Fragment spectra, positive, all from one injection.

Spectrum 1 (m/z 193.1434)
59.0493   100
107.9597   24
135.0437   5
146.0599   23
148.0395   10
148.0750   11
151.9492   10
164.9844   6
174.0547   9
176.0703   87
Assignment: Tentative composition C9H21O4+. Some main peaks are unassigned, so the spectrum may be mixed. It comes off at 3.7 min.

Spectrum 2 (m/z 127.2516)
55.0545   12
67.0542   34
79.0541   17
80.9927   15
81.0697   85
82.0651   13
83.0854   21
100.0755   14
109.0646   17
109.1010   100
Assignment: No confident match or formula. It comes off at 3.6 min.

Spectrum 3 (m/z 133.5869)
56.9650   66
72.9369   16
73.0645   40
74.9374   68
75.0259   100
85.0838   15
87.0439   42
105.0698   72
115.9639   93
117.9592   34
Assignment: Unassigned. It comes off at 3.7 min.

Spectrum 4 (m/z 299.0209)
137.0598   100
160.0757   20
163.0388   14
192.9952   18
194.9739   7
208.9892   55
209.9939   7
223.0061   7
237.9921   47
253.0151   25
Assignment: Precursor loses CH2O2 to 253.0151. Formula candidates: C12H11O7S+ (score 0.88, explains 71%). If right, neutral C12H10O7S, [M+H]+. Under C12H11O7S+: peaks explained: 253.0151 C11H9O5S+, 223.0061 C10H7O4S+, 208.9892 C9H5O4S+, 192.9952 C9H5O3S+, 163.0388 C9H7O3+, 137.0598 C8H9O2+. It comes off at 3.6 min.

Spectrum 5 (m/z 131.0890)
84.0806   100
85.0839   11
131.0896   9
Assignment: Tentative composition C6H12NO2+. What was isolated is the M+1 isotope of that ion. (p = 0.57). It comes off at 3.7 min.

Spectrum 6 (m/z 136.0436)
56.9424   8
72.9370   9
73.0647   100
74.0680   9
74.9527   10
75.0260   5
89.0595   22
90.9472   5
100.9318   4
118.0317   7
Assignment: By mass alone: 89.0595 C4H9O2+, 73.0647 C4H9O+. Commonly read as 89.0595 (polyethylene glycol unit), though other structures fit. It comes off at 4.0 min.

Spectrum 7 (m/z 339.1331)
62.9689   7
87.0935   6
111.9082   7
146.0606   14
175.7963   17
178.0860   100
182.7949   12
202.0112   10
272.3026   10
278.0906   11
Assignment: Formula candidates: C19H19N2O4+ (score 0.23, explains 32%). It comes off at 3.8 min.

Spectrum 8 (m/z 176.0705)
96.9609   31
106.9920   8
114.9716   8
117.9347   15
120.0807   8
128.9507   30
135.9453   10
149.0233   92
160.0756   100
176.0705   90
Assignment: Tentative composition C10H10NO2+. It comes off at 3.7 min.

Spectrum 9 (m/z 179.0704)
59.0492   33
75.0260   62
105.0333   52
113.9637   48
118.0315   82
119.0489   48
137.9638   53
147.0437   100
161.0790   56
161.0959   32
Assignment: Ion C10H11O3+, likely [M+H]+ of C10H10O3; structure open. Some main peaks are unassigned, so the spectrum may be mixed. It comes off at 3.7 min.

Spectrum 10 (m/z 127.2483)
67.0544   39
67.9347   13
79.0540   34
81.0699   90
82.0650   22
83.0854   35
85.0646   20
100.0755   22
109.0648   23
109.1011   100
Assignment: No annotation. It comes off at 3.8 min.

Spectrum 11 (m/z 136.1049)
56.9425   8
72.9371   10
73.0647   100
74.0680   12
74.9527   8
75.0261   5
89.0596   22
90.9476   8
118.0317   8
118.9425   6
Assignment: Likely 2-(2-Ethoxyethoxy)ethanol, CCOCCOCCO (C6H14O3, [M+H]+). Likely class: Organooxygen compounds. What was isolated is the M+1 isotope of that ion. (p = 0.76). It comes off at 3.9 min.

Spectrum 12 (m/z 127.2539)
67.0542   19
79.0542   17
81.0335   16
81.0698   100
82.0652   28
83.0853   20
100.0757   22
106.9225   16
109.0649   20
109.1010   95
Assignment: Not annotated. It comes off at 3.8 min.

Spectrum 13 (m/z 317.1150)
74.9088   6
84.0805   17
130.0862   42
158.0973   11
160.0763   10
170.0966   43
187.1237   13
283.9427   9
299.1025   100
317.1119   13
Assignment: By mass alone: 170.0966 C12H12N+, 130.0862 C6H12NO2+, 84.0805 C5H10N+. Commonly read as 84.0805 (lysine or pipecolate immonium), though other structures fit. It comes off at 4.1 min.

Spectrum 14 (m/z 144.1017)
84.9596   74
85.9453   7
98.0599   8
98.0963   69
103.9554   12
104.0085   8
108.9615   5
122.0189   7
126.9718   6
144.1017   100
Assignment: Ion formula C7H14NO2+; adduct and structure open. It comes off at 3.8 min.

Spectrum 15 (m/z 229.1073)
145.9295   3
149.0593   4
163.9401   3
167.0701   100 <C9H11O3+>
168.0733   6
168.1252   2
181.0854   2
193.0860   3
211.0863   39
212.0892   4
Assignment: Tentative composition C11H17O5+. This ion alone may not settle the call. (p = 0.75). It comes off at 4.0 min.

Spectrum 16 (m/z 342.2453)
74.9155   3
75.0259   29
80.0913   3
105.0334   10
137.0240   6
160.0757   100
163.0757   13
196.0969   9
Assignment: Formula candidates: C19H36NO2S+ (score 0.87, explains 71%). If right, neutral C19H35NO2S, [M+H]+. Under C19H36NO2S+: fragment formulas: 163.0757 C10H11O2+, 105.0334 C7H5O+, 75.0259 C3H7S+. It comes off at 4.1 min.

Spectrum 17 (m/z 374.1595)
73.0465   7
191.0700   7 <C11H11O3+>
201.2274   6
204.0197   9
209.7969   6
215.8223   22
218.9285   28
222.1119   100 <C12H16NO3+>
223.1150   9
232.0657   6
Assignment: Ion C20H24NO6+, likely [M+H]+ of C20H23NO6; structure open. (p = 0.81). It comes off at 3.8 min.
Candidates for C20H23NO6 [M+H]+, with the chance of each: OC(CNCC1COc2ccccc2O1)COc1ccc2c(c1)OCCO2: 0.06 | OC(CNCC1COc2ccccc2O1)COc1cccc2c1OCCO2: 0.05 | OC(CNCC1COc2ccccc2O1)COc1ccc2c(c1)CCOO2: 0.04 | none of these: 0.85

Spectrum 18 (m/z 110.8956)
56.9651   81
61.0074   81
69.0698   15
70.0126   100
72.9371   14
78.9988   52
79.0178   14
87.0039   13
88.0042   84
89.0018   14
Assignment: No annotation. It comes off at 3.6 min.

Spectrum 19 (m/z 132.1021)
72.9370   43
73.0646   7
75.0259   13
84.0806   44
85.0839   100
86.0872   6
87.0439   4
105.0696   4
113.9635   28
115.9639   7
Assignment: Tentative composition C6H14NO2+. A better scan would help confirm this. Some main peaks are unassigned, so the spectrum may be mixed. It comes off at 3.7 min.

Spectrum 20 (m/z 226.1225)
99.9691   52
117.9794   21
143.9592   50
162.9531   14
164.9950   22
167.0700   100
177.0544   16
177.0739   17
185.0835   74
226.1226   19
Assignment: Tentative composition C15H16NO+. Some main peaks are unassigned, so the spectrum may be mixed. It comes off at 3.7 min.

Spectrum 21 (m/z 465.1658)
123.0439   11 <C7H7O2+>
135.0438   20 <C8H7O2+>
139.0387   21 <C7H7O3+>
151.0386   10 <C8H7O3+>
160.0754   81 <C10H10NO+>
175.0862   8 <C10H11N2O+>
259.0592   4 <C14H11O5+>
296.0912   100 <C17H14NO4+>
297.0950   9
448.1383   8 <C25H22NO7+>
Assignment: Tentative composition C25H25N2O7+. (p = 0.85). It comes off at 3.7 min.

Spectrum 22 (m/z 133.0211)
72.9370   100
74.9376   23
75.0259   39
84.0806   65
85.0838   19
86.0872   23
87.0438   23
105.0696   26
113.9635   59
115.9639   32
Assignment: Unassigned. It comes off at 3.8 min.

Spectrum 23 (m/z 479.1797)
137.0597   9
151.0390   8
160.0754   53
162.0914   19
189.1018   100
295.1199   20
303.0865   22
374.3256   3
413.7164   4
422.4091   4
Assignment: Formula candidates: C26H27N2O7+ (score 0.33, explains 72%). It comes off at 3.8 min.

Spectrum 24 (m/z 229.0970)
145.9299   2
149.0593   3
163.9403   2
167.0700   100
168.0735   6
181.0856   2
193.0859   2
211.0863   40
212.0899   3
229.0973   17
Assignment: Ion C13H13N2O2+, likely [M+H]+ of C13H12N2O2; structure open. Some main peaks are unassigned, so the spectrum may be mixed. It comes off at 4.0 min.

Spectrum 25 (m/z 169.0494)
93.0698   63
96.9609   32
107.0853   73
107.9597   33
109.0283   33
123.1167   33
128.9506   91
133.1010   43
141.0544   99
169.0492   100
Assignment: Ion C8H9O4+, likely [M+H]+ of C8H8O4; structure open. It comes off at 3.7 min.

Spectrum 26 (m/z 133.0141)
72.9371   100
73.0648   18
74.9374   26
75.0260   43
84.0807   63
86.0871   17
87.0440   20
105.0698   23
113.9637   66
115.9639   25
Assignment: No confident match or formula. It comes off at 3.9 min.

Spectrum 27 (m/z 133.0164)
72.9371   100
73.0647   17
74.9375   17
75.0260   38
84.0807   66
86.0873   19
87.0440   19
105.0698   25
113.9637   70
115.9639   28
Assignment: Unknown. It comes off at 3.6 min.

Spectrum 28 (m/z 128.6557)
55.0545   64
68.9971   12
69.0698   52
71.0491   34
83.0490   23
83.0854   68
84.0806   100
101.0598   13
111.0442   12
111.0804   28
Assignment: Not annotated. It comes off at 3.8 min.

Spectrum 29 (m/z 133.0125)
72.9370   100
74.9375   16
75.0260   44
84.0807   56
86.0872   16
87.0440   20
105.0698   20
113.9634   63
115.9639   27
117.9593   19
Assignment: No confident match or formula. It comes off at 3.7 min.

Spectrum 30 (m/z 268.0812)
74.0234   12 <C2H4NO2+>
88.0392   40 <C3H6NO2+>
98.9839   33
100.1124   6
107.0489   99 <C7H7O+>
116.0340   26 <C4H6NO3+>
134.0444   97 <C4H8NO4+>
160.0756   7 <C10H10NO+>
177.0907   62 <C11H13O2+>
195.1014   100
Assignment: Ion C12H14NO6+, likely [M+H]+ of C12H13NO6; structure open. Likely class: Carboxylic acids and derivatives. (p = 1.00). It comes off at 4.0 min.
Candidates for C12H13NO6 [M+H]+, with the chance of each: 2-[[2-(4-hydroxyphenyl)acetyl]amino]butanedioic acid, O=C(O)CC(NC(=O)Cc1ccc(O)cc1)C(=O)O (in silico): 0.16 | none of these: 0.84

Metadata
The study covers: Aspergillaceae sp., Meruliaceae sp.
MS platform: Q Exactive Plus
Extract: 50/50 methanol/water
Material: unwetted wood shavings
Study: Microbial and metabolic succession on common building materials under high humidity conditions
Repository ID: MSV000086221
